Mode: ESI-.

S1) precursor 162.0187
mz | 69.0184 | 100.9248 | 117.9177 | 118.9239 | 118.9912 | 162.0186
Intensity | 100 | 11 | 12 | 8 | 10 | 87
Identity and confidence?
Reads as inorganic or metal-containing ion. A better scan would help confirm this. Retention 979 s. Collision energy 21.5.

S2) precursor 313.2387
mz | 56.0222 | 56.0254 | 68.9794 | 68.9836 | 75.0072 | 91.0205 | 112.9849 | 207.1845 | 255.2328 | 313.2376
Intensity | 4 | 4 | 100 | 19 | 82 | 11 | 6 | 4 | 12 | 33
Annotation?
Likely formula C18H34O4 ([M-H]-, ion C18H33O4-). Much of the strong signal is not assigned to this ion. Retention 981 s. Collision energy 21.5.

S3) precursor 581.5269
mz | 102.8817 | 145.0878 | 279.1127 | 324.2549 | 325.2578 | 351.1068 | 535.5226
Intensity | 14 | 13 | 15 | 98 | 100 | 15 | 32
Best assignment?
Ion formula probably C35H69N2O4-. A better scan would help confirm this. Retention 981 s. Collision energy 21.5.

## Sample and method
Species: Solanum lycopersicum
Mass spectrometer: Thermo Q Exactive Plus Orbitrap
Extract: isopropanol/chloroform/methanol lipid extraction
Method: C30 reversed phase, negative mode
Strain: Moneymaker
Treatment: hypoxia (48 h waterlogging)
Material: roots
This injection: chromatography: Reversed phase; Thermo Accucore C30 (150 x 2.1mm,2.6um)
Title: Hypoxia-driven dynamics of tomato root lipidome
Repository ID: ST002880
